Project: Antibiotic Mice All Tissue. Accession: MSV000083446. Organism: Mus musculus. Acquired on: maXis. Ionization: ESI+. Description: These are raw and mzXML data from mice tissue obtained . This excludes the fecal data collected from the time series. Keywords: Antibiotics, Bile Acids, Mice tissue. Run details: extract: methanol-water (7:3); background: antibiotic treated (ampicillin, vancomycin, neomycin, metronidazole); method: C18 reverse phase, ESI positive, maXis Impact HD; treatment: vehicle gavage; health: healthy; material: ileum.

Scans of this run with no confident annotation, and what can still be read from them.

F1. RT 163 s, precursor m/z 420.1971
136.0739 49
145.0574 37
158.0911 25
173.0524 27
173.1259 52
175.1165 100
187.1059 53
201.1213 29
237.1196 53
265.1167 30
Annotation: Small ions: 158.0911 C6H12N3O2+.

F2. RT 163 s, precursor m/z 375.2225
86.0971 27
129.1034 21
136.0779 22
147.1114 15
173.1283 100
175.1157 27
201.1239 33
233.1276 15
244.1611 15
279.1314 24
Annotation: Small ions: 147.1114 C6H15N2O2+, 86.0971 C5H12N+.

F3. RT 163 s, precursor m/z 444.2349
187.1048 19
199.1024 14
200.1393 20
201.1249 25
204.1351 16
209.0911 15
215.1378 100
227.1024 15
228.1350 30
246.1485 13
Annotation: Unassigned.

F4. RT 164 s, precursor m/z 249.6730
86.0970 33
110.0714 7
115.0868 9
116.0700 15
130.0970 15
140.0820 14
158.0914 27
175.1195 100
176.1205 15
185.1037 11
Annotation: Unknown.

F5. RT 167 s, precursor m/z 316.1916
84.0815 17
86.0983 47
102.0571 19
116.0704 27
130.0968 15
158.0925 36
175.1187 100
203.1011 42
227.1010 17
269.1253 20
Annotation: Small ions: 116.0704 C5H10NO2+, 84.0815 C5H10N+.

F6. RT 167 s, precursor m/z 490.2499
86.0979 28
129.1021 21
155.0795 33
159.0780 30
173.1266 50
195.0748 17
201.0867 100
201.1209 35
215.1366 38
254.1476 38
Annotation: C20H36N5O9+; most likely C20H35N5O9 as [M+H]+. No structure assigned. Estimated probability 0.89.
Ranked candidates for C20H35N5O9 [M+H]+: CC(C)CC(NC(=O)C(CO)NC(=O)C(C)N)C(=O)NC(CCC(=O)O)C(=O)NC(C)C(=O)O (in silico): 0.11; CCC(C)C(NC(=O)C(N)CO)C(=O)NC(CCC(=O)O)C(=O)NC(C)C(=O)NC(C)C(=O)O (in silico): 0.03; none of these: 0.86
Peaks: 129.1021 C6H13N2O+; 155.0795 C5H9N5O+•; 159.0780 C9H9N3+•; 195.0748 C9H11N2O3+; 201.0867 C8H13N2O4+; 254.1476 C12H20N3O3+

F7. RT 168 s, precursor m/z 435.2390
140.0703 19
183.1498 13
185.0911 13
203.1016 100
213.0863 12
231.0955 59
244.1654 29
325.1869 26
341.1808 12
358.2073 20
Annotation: Likely magnesium adduct ion: MgC15H38N3O8Na+. Estimated probability 0.59.

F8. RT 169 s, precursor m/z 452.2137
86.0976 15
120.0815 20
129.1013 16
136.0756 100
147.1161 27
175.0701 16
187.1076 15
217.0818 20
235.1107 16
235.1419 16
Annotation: Small ions: 147.1161 C11H15+, 136.0756 C8H10NO+.

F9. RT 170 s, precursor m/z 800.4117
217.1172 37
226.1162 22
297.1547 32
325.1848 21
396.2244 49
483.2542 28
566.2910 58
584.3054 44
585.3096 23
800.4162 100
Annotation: Best ion formula, uncertain: C34H58N9O13+. Estimated probability 0.69.
Peaks: 217.1172 C9H17N2O4+; 800.4162 C34H58N9O13+ (precursor)

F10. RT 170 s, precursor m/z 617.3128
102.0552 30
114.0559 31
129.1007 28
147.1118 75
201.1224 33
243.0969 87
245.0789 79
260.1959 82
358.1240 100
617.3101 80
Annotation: C26H45N6O11+; most likely C26H44N6O11 as [M+H]+. No structure assigned. A better scan would help confirm this. Estimated probability 0.83.
Peaks: 102.0552 C4H8NO2+; 147.1118 C6H15N2O2+; 201.1224 C9H17N2O3+; 245.0789 C14H13O4+; 260.1959 C12H26N3O3+; 358.1240 C14H20N3O8+; 617.3101 C26H45N6O11+ (precursor)

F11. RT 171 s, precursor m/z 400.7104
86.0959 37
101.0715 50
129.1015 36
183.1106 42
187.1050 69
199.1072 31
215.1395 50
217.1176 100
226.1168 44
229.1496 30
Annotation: Small ions: 101.0715 C4H9N2O+, 86.0959 C5H12N+.

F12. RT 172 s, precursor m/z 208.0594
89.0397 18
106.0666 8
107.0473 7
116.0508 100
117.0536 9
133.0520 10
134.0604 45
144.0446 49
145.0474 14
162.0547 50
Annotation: Best ion formula, uncertain: C10H10NO4+. The call may need more than this one scan. Estimated probability 0.75.
Ranked candidates for C10H9NO4 [M+H]+: 2-(7-hydroxy-2-oxo-1,3-dihydroindol-3-yl)acetic acid, O=C(O)CC1C(=O)Nc2c(O)cccc21: 0.09; 2-(6-hydroxy-2-oxo-1,3-dihydroindol-3-yl)acetic acid, O=C(O)CC1C(=O)Nc2cc(O)ccc21: 0.03; none of these: 0.88
Peaks: 133.0520 C8H7NO+•; 134.0604 C8H8NO+ (loss of C2H2O3); 144.0446 C9H6NO+ (loss of CH2O2 + H2O); 162.0547 C9H8NO2+ (loss of CH2O2)

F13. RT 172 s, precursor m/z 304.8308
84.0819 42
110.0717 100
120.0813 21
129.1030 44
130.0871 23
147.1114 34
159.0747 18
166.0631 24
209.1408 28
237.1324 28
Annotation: Not annotated.

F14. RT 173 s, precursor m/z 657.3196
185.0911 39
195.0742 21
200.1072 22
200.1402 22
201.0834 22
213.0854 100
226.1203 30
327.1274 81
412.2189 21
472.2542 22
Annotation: Unknown.

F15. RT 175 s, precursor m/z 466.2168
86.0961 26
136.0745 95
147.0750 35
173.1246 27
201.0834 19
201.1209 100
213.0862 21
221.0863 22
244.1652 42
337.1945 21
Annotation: Small ions: 147.0750 C5H11N2O3+, 86.0961 C5H12N+.

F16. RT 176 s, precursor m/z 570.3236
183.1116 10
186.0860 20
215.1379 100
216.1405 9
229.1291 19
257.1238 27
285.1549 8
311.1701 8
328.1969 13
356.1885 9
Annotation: C25H44N7O8+; most likely C25H43N7O8 as [M+H]+. No structure assigned. Class: Polypeptides. Estimated probability 0.74.
Peaks: 183.1116 C9H15N2O2+; 186.0860 C7H12N3O3+; 215.1379 C10H19N2O3+; 229.1291 C9H17N4O3+; 356.1885 C10H26N7O7+

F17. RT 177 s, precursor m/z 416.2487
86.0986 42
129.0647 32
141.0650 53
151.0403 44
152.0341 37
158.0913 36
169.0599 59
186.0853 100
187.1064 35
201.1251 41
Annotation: Small ions: 169.0599 C7H9N2O3+, 158.0913 C6H12N3O2+, 141.0650 C6H9N2O2+, 129.0647 C5H9N2O2+.

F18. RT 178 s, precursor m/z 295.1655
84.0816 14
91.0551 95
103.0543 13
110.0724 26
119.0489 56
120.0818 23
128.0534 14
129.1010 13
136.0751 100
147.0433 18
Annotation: C15H23N2O4+; most likely C15H22N2O4 as [M+H]+. No structure assigned. A better scan would help confirm this. Estimated probability 0.83.
Peaks: 84.0816 C5H10N+; 103.0543 C8H7+ (loss of C7H16N2O4); 119.0489 C8H7O+ (loss of C7H16N2O3); 129.1010 C6H13N2O+ (loss of C9H10O3); 136.0751 C8H10NO+ (loss of C7H13NO3); 147.0433 C9H7O2+ (loss of C6H16N2O2)

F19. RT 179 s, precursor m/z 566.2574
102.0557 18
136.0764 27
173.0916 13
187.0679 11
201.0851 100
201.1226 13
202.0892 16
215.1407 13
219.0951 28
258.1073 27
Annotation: Small ions: 102.0557 C4H8NO2+.

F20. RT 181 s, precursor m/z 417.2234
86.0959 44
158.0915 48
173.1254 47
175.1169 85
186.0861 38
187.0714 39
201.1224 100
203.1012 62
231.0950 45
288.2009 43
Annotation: Small ions: 158.0915 C6H12N3O2+, 86.0959 C5H12N+.

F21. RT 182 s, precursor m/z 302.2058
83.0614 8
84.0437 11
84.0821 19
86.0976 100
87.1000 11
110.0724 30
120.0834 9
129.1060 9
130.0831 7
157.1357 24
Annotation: Composition C14H28N3O4+; not identified further. A better scan would help confirm this.

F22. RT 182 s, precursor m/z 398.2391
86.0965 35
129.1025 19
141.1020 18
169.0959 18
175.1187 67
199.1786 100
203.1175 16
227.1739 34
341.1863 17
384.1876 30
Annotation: Small ions: 141.1020 C7H13N2O+, 129.1025 C6H13N2O+, 86.0965 C5H12N+.

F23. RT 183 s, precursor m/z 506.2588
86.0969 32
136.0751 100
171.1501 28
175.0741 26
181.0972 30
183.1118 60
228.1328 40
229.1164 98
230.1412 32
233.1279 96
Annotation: Best ion formula, uncertain: C24H36N5O7+. Estimated probability 0.54.
Peaks: 86.0969 C5H12N+; 136.0751 C8H10NO+; 175.0741 C11H11O2+; 181.0972 C9H13N2O2+; 183.1118 C9H15N2O2+; 228.1328 C10H18N3O3+; 229.1164 C10H17N2O4+; 230.1412 C14H18N2O+•; 233.1279 C13H17N2O2+

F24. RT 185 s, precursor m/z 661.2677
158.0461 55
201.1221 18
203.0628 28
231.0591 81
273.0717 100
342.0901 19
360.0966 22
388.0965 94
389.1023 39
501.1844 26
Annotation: Unassigned.

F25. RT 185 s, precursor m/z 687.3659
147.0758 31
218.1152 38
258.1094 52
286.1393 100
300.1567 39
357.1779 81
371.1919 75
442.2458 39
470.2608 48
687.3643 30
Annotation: Small ions: 147.0758 C5H11N2O3+.

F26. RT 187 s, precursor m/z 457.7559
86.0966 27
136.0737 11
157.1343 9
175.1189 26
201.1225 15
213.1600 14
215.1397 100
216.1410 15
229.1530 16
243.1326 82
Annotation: Small ions: 86.0966 C5H12N+.

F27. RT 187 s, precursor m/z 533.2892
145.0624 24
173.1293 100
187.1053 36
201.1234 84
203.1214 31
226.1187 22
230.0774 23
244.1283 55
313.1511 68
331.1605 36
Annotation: C22H41N6O9+; most likely C22H40N6O9 as [M+H]+. No structure assigned. Estimated probability 0.72.
Peaks: 145.0624 C8H7N3+•; 201.1234 C9H17N2O3+; 226.1187 C10H16N3O3+; 244.1283 C10H18N3O4+; 331.1605 C13H23N4O6+

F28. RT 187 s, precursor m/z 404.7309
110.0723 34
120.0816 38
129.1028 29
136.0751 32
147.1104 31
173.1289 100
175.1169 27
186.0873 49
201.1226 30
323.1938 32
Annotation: Small ions: 129.1028 C6H13N2O+.

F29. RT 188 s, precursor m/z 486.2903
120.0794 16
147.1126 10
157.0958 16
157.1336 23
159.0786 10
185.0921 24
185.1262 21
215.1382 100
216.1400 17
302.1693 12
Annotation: C22H40N5O7+; most likely C22H39N5O7 as [M+H]+. No structure assigned. Class: Polypeptides. Estimated probability 0.83.
Peaks: 120.0794 C8H10N+; 147.1126 C6H15N2O2+; 157.0958 C7H13N2O2+; 157.1336 C8H17N2O+; 159.0786 C9H9N3+•; 185.0921 C8H13N2O3+; 215.1382 C10H19N2O3+; 302.1693 C13H24N3O5+ (loss of C9H16N2O2)

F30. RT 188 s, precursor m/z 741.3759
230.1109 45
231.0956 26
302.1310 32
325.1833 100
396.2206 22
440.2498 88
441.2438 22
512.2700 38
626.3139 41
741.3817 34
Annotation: Best ion formula, uncertain: C32H53N8O12+. A better scan would help confirm this. Estimated probability 0.67.
Peaks: 230.1109 C7H14N6O3+•; 741.3817 C32H53N8O12+ (precursor)

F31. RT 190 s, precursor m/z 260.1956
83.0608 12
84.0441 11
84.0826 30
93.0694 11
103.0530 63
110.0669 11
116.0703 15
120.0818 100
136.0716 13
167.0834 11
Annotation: Small ions: 116.0703 C5H10NO2+, 84.0441 C4H6NO+, 83.0608 C4H7N2+.

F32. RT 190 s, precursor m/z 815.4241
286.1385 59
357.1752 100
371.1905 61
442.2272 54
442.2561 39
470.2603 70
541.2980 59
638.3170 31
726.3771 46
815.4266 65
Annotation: Best ion formula, uncertain: C34H59N10O13+. Estimated probability 0.69.
Peaks: 726.3771 C31H52N9O11+ (loss of C3H7NO2); 815.4266 C34H59N10O13+ (precursor)

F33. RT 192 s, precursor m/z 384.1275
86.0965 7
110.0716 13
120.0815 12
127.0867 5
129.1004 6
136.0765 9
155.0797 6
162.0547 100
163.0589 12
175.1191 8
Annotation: Small ions: 127.0867 C6H11N2O+, 86.0965 C5H12N+.

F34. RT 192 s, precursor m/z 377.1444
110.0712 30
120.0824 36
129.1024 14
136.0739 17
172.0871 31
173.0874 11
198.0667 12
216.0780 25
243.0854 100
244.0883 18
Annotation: Likely Riboflavin, Cc1cc2nc3c(=O)[nH]c(=O)nc-3n(CC(O)C(O)C(O)CO)c2cc1C (C17H20N4O6, [M+H]+). Class: Pteridines and derivatives. Estimated probability 0.72.
Ranked candidates for C17H20N4O6 [M+H]+: Riboflavin, Cc1cc2nc3c(=O)[nH]c(=O)nc-3n(CC(O)C(O)C(O)CO)c2cc1C: 0.72; Cc1cc2nc(-c3nnco3)c(=O)n(CC(O)C(O)C(O)CO)c2cc1C: 0.06; Cc1cc2nc3[nH]c(=O)n(CC(O)C(O)C(O)CO)c(=O)c3nc2cc1C: 0.05; Cc1cccc2c1nc1c(=O)n(C)c(=O)nc-1n2CC(O)C(O)C(O)CO: 0.04; none of these: 0.13
Peaks: 110.0712 C5H8N3+; 129.1024 C6H13N2O+; 136.0739 C6H8N4+•; 172.0871 C10H10N3+; 216.0780 C13H12O3+•
